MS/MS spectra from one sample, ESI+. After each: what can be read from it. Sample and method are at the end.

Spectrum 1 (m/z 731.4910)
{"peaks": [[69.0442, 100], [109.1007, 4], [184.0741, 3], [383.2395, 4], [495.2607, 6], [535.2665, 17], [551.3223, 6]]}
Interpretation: Fragments with one fitting formula: 69.0442 C3H5N2+. Formula candidates: C38H68N4NaO8+, score 0.09. Eluted at 11.1 min.

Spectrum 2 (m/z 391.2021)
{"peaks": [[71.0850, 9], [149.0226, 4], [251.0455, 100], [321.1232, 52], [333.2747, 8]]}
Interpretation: Ion C22H32O4P+, likely [M+H]+ of C22H31O4P; structure open. Eluted at 10.2 min.
Assigned peaks: 71.0850 = C5H11+ | 251.0455 = C12H12O4P+ | 321.1232 = C17H22O4P+ (loss of C5H10)
Structure candidates for C22H31O4P [M+H]+, most likely first: 11% bis[4-(2-methylbutan-2-yl)phenyl] hydrogen phosphate, CCC(C)(C)c1ccc(OP(=O)(O)Oc2ccc(C(C)(C)CC)cc2)cc1 | 89% none of these

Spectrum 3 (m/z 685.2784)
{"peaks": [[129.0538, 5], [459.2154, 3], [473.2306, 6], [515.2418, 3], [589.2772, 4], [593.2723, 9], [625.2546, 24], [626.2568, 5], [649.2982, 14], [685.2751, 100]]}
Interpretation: Mass differences fit HCl to 649.2982, C2H4O2 to 625.2546. Fragments with one fitting formula: 129.0538 C6H9O3+. Eluted at 10.9 min.

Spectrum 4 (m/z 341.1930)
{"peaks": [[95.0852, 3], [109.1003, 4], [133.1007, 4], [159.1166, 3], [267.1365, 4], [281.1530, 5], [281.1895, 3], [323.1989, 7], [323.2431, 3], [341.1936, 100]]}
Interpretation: Fragments with one fitting formula: 133.1007 C10H13+, 109.1003 C8H13+, 95.0852 C7H11+. Eluted at 9.4 min.

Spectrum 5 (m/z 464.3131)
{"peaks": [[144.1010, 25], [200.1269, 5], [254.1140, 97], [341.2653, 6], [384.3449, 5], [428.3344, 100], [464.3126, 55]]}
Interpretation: Mass differences fit HCl to 428.3344. Fragments with one fitting formula: 144.1010 C7H14NO2+. Formula candidates: C24H47ClNO5+, score 0.34. Eluted at 9.6 min.

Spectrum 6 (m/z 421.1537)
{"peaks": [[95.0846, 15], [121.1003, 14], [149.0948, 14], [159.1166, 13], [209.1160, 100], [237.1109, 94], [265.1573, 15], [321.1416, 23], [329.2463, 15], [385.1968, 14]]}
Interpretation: Fragments with one fitting formula: 149.0948 C10H13O+, 121.1003 C9H13+, 95.0846 C7H11+. Eluted at 9.9 min.

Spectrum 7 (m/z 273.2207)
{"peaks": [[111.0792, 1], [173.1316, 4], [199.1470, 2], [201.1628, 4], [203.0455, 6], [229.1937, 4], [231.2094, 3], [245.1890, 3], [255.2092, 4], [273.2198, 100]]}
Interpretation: Ion formula C19H29O+; adduct and structure open. Eluted at 10.8 min.
Assigned peaks: 111.0792 = C7H11O+ | 173.1316 = C13H17+ | 199.1470 = C15H19+ (loss of C4H10O) | 201.1628 = C15H21+ (loss of C4H8O) | 229.1937 = C17H25+ (loss of C2H4O) | 231.2094 = C17H27+ (loss of C2H2O) | 245.1890 = C17H25O+ (loss of C2H4) | 255.2092 = C19H27+ (loss of H2O) | 273.2198 = C19H29O+ (precursor)

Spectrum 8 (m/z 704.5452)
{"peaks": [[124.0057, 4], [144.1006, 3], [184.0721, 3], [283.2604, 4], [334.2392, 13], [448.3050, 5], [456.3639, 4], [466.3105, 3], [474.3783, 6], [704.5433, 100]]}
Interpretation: Best ion formula, uncertain: C42H74NO7+. Eluted at 11.2 min.

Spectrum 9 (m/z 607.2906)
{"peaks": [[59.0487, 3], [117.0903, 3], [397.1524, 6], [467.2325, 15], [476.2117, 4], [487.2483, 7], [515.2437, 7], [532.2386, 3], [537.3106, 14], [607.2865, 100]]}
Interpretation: Fragments with one fitting formula: 117.0903 C6H13O2+, 59.0487 C3H7O+. Eluted at 10.8 min.

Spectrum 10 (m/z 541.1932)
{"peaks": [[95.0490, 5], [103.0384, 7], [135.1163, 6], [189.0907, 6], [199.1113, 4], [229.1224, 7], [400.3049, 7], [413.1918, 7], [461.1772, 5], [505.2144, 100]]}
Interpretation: Mass differences fit HCl to 505.2144. Fragments with one fitting formula: 135.1163 C10H15+, 103.0384 C4H7O3+, 95.0490 C6H7O+. Eluted at 8.5 min.

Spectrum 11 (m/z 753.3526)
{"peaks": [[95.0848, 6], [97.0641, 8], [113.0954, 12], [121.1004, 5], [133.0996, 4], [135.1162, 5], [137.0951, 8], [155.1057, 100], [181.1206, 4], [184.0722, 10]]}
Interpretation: Fragments with one fitting formula: 155.1057 C9H15O2+, 137.0951 C9H13O+, 135.1162 C10H15+, 121.1004 C9H13+, 113.0954 C7H13O+, 97.0641 C6H9O+, 95.0848 C7H11+. Eluted at 8.4 min.

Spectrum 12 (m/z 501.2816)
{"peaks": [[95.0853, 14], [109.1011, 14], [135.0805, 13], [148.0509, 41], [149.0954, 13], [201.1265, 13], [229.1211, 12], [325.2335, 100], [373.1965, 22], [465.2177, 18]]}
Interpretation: Best ion formula, uncertain: C27H42NaO7+. Eluted at 9.0 min.
Assigned peaks: 95.0853 = C7H11+ | 109.1011 = C8H13+ | 135.0805 = C9H11O+ | 148.0509 = C9H8O2+• | 149.0954 = C10H13O+ | 201.1265 = C14H17O+ | 229.1211 = C15H17O2+ | 325.2335 = C17H34NaO4+ | 373.1965 = C20H30NaO5+

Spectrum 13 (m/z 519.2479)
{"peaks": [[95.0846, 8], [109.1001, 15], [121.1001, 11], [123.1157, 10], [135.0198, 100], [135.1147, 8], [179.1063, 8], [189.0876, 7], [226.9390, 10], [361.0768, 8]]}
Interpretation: Fragments with one fitting formula: 123.1157 C9H15+, 121.1001 C9H13+, 95.0846 C7H11+. Eluted at 10.0 min.

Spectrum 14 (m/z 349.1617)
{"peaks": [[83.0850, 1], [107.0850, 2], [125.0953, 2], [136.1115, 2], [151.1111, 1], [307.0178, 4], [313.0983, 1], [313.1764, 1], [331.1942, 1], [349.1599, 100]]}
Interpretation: Best ion formula, uncertain: C17H26NaO6+. Another ion of the same compound would help confirm this. Eluted at 8.4 min.

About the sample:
Source given for the study: environmental samples
Acquired on: LTQ Orbitrap Elite
Setting: surf zone
Extract: PPL solid-phase extraction
Method: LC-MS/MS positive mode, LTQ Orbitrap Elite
Latitude and longitude as deposited: 32.58 N, 117.13 W
Site: Imperial Beach
Material: seawater or river water
Project: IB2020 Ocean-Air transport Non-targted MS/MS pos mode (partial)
